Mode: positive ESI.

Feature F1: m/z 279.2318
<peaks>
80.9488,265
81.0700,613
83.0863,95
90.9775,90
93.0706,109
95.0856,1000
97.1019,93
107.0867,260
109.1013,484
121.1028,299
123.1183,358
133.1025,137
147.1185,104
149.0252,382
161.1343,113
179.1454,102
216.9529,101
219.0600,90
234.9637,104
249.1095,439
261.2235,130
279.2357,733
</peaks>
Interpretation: Formula candidates: C18H31O2+, score 0.85. If C18H31O2+: assigned ions: 109.1013 C8H13+, 107.0867 C8H11+, 97.1019 C7H13+, 95.0856 C7H11+, 93.0706 C7H9+, 83.0863 C6H11+, 81.0700 C6H9+. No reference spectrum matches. Elutes at 3.7 min.

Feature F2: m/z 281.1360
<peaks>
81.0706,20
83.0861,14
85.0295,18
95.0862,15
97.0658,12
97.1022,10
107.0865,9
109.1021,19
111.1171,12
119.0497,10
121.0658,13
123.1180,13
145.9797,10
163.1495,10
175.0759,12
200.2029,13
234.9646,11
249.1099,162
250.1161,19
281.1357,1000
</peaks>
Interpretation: Ion C13H22NaO5+, likely [M+Na]+ of C13H22O5; structure open. Elutes at 3.7 min.
Peak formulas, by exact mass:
81.0706 C6H9+
83.0861 C6H11+
85.0295 C4H5O2+
95.0862 C7H11+
97.0658 C6H9O+
97.1022 C7H13+
107.0865 C8H11+
109.1021 C8H13+
111.1171 C8H15+
119.0497 C8H7O+
121.0658 C8H9O+
123.1180 C9H15+
175.0759 C11H11O2+
249.1099 C12H18NaO4+ (loss of CH4O)
281.1357 precursor

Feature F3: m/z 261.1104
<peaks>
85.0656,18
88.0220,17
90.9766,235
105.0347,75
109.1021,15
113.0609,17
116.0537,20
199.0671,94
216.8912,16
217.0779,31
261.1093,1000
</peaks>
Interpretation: Ion formula probably C13H18NaO4+. Another ion of the same compound would help confirm this. Elutes at 3.6 min.

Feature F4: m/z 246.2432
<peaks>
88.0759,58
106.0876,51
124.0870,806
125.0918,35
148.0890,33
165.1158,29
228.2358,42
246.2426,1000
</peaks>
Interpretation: Ion formula C14H32NO2+; adduct and structure open. Elutes at 3.7 min.

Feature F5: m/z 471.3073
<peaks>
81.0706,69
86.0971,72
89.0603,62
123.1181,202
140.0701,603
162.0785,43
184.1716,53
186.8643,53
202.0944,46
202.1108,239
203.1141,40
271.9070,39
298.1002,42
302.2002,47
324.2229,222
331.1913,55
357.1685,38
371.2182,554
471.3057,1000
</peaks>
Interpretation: Ion formula probably C24H43N2O7+. A better scan would help confirm this. Elutes at 3.7 min.
Peak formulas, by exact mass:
81.0706 C6H9+
86.0971 C5H12N+
140.0701 C7H10NO2+
202.1108 C12H14N2O+•
371.2182 C18H31N2O6+
471.3057 precursor

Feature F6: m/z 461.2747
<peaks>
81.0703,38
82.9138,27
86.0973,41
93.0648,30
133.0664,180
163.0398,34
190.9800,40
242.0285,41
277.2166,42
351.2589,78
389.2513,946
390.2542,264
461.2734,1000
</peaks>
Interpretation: Ion C21H42NaO9+, likely [M+Na]+ of C21H42O9; structure open. A better scan would help confirm this. Elutes at 3.6 min.
Candidates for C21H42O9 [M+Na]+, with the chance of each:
CCCCCCOCCOCCOCCOCCOCCOCCOCCC(=O)O 31%
CC(O)COC(C)COC(C)COC(C)COC(C)COC(C)COCCC(=O)O 14%
none of these 55%
Peak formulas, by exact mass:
81.0703 C6H9+
190.9800 C3H4NaO8+
277.2166 C18H29O2+
461.2734 precursor

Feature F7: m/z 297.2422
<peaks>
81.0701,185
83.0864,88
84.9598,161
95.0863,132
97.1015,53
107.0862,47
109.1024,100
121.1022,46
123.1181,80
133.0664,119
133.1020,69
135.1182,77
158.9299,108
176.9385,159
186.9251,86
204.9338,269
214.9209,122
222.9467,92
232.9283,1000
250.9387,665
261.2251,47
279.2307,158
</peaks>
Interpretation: Reads as inorganic or metal-containing ion. Elutes at 3.7 min.

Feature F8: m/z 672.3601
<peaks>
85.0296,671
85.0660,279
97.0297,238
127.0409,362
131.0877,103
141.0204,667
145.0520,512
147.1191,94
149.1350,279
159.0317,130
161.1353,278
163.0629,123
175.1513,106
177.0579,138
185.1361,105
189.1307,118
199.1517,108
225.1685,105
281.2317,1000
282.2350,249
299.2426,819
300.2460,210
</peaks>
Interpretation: Ion formula probably C33H54NO13+. Another ion of the same compound would help confirm this. Elutes at 3.6 min.

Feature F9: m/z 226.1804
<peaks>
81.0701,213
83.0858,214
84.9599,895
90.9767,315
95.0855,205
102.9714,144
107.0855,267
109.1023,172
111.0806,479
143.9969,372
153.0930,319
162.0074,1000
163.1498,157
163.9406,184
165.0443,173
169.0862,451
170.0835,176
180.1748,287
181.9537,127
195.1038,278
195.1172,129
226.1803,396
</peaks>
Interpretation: Ion formula C13H24NO2+; adduct and structure open. A better scan would help confirm this. Much of the strong signal is not assigned to this ion. Elutes at 3.7 min.

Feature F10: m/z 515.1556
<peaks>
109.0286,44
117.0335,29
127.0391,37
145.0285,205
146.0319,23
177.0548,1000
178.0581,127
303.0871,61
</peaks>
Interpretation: Ion C26H27O11+, likely [M+H]+ of C26H26O11; structure open. Class: Cinnamic acids and derivatives. Elutes at 3.7 min.
Candidates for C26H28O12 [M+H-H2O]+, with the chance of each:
COc1cc(C=CC(=O)OC2C(O)C(O)C(O)C(OC(=O)C=Cc3ccc(O)c(OC)c3)C2O)ccc1O 9%
COc1cc(C=CC(=O)OC2C(O)C(O)C(OC(=O)C=Cc3ccc(O)c(OC)c3)C(O)C2O)ccc1O 6%
none of these 85%
Peak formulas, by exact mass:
109.0286 C6H5O2+
145.0285 C9H5O2+
177.0548 C10H9O3+
303.0871 C16H15O6+

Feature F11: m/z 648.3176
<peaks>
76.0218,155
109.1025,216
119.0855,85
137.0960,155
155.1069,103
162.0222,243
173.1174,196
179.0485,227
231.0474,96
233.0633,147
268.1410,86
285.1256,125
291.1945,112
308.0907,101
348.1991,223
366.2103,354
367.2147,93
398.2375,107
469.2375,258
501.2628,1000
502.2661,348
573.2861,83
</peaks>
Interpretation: Low-mass fragments fit 119.0855 C9H11+. Formula: undetermined. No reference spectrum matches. Elutes at 3.7 min.

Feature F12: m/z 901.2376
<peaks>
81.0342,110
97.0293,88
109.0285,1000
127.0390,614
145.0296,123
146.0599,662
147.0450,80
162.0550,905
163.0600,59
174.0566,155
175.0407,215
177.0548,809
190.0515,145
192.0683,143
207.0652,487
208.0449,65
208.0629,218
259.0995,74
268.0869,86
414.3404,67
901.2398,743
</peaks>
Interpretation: Ion formula probably C40H46NaO22+. Another ion of the same compound would help confirm this. Elutes at 3.6 min.
Peak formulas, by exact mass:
81.0342 C5H5O+
97.0293 C5H5O2+
109.0285 C6H5O2+
127.0390 C6H7O3+
145.0296 C9H5O2+
147.0450 C9H7O2+
177.0548 C10H9O3+
207.0652 C11H11O4+
901.2398 precursor

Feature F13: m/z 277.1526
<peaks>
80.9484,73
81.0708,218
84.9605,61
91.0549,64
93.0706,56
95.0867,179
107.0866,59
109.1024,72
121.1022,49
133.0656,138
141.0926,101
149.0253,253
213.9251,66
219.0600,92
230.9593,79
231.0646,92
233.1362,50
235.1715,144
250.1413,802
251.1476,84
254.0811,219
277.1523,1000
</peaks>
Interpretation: Losses from the precursor: HCN to 250.1413. Low-mass fragments fit 121.1022 C9H13+, 109.1024 C8H13+, 107.0866 C8H11+, 95.0867 C7H11+, 93.0706 C7H9+, 91.0549 C7H7+, 81.0708 C6H9+. Formula: undetermined. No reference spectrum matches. Elutes at 3.6 min.

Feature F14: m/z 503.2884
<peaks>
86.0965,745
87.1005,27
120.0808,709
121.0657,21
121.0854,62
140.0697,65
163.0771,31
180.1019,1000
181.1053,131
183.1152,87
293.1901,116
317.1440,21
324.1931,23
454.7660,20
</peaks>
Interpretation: Low-mass fragments fit 120.0808 C8H10N+, 86.0965 C5H12N+. Possible markers: 120.0808 (phenylalanine immonium), 86.0965 (leucine or isoleucine immonium). Formula: undetermined. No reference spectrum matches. Elutes at 3.7 min.

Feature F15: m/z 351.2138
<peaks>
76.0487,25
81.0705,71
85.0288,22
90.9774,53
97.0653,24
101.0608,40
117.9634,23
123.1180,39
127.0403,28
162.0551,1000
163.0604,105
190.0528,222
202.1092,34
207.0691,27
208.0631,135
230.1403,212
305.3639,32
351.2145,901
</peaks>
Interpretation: Ion formula probably C18H32NaO5+. Another ion of the same compound would help confirm this. Much of the strong signal is not assigned to this ion. Elutes at 3.6 min.

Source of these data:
Species: Zea mays with Bacillus subtilis
Mass spectrometer: Q-Exactive
Preparation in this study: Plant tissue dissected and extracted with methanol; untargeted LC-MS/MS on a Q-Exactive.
Treatment: Bacillus subtilis inoculation
Material: corn plant tissue
Extract: methanol
Title: Corn-Bacillus Interaction V
Keywords: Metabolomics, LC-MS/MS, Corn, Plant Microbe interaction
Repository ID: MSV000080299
